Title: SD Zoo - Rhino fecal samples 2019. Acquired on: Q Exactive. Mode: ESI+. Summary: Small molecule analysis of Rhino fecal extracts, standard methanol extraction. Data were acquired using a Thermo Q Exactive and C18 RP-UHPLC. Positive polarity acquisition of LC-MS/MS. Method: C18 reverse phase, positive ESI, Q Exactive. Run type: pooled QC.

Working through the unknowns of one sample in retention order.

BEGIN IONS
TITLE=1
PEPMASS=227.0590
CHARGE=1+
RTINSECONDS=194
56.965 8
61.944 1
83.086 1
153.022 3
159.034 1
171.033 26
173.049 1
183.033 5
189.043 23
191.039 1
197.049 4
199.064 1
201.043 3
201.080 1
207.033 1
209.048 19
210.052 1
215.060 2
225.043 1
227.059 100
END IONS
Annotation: Reads as metal adduct ion.

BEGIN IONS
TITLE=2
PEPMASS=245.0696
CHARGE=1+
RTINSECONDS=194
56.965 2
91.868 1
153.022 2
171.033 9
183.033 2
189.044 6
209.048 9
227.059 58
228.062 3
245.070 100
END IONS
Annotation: Reads as metal adduct ion.

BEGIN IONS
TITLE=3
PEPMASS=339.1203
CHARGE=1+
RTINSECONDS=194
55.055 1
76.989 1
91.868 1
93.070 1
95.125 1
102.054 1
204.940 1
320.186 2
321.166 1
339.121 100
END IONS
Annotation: Tentative composition C18H20NaO5+. This scan alone may not settle the call.

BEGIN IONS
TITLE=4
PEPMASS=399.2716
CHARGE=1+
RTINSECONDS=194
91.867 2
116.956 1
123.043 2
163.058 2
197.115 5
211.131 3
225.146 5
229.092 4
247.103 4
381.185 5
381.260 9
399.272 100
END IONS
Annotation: Ion C20H40NaO6+, likely [M+Na]+ of C20H40O6; structure open.

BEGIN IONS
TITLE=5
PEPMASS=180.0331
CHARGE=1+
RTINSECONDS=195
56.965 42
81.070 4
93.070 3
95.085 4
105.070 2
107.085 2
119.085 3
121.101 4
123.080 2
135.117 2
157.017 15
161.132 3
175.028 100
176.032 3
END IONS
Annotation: Reads as calcium adduct ion (CaC7H10NO2+).

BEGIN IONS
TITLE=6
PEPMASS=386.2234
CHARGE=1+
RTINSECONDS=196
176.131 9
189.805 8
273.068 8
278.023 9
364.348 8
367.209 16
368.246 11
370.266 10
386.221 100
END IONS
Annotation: Tentative composition C25H28N3O+. This scan alone may not settle the call.

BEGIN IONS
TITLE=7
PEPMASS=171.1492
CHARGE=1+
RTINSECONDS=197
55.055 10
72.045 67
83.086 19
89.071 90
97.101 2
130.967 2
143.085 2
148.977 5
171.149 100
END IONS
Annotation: Ion C9H19N2O+, likely [M+H]+ of C9H18N2O; structure open.
Candidates for C9H18N2O [M+H]+, with the chance of each: 3-Cyclohexyl-1,1-dimethylurea, CN(C)C(=O)NC1CCCCC1 28%; something else 72%

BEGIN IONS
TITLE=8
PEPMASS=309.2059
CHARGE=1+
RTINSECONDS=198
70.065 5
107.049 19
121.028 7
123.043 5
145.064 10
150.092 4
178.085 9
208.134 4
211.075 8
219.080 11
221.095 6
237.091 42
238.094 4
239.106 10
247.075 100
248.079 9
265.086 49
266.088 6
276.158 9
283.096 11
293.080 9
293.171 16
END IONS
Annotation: The ion is C18H29O4+. This scan alone may not settle the call. Some main peaks are unassigned, so the spectrum may be mixed.

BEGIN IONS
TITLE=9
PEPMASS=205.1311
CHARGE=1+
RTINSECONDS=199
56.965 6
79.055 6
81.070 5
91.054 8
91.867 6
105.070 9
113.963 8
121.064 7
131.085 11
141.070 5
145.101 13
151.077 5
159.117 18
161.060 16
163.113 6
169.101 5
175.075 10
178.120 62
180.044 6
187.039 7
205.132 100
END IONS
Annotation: Tentative composition C10H18N2NaO+. This scan alone may not settle the call.

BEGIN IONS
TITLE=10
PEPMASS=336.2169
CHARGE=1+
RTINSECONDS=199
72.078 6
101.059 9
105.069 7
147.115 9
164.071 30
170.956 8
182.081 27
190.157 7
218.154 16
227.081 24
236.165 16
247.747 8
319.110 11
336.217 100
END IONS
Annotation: Tentative composition C19H30NO4+.

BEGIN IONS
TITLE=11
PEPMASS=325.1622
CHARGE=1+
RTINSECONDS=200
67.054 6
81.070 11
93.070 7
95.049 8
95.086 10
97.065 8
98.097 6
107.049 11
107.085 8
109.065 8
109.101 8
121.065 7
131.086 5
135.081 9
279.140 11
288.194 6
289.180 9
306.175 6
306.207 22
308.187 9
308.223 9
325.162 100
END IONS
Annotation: Tentative composition C15H26NaO6+. This scan alone may not settle the call.

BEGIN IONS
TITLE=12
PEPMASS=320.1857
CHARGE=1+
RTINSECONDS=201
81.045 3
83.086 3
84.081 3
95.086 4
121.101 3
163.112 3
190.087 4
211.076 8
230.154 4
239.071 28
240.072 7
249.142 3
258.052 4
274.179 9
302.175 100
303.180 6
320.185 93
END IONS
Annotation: Ion C18H26NO4+, likely [M+H]+ of C18H25NO4; structure open.

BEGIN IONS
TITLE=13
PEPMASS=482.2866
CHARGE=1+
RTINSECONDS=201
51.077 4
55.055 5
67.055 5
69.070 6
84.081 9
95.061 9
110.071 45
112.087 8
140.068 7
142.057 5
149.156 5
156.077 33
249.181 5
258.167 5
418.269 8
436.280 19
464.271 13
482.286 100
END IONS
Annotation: Assigned ions: 436.280 C23H38N3O5+, 156.077 C6H10N3O2+, 110.071 C5H8N3+. Ion C24H40N3O7+, likely [M+H]+ of C24H39N3O7; structure open.

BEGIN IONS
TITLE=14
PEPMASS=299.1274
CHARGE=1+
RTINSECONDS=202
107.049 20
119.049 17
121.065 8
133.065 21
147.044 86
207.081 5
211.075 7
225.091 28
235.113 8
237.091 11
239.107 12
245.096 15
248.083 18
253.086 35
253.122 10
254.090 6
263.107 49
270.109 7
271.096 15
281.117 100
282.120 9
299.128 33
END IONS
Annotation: [M+H]+ of C18H18O4, probably Enterolactone, O=C1OCC(Cc2cccc(O)c2)C1Cc1cccc(O)c1.
Candidates for C18H18O4 [M+H]+, with the chance of each: Enterolactone, O=C1OCC(Cc2cccc(O)c2)C1Cc1cccc(O)c1 73%; something else 27%

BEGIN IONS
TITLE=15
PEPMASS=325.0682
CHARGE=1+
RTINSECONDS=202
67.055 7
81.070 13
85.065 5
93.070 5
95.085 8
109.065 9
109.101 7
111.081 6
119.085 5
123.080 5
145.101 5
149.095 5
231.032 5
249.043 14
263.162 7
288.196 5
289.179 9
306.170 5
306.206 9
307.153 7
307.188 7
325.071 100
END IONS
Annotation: By mass alone: 119.085 C9H11+, 111.081 C7H11O+, 109.101 C8H13+, 109.065 C7H9O+, 95.085 C7H11+, 85.065 C5H9O+, 81.070 C6H9+, 67.055 C5H7+.
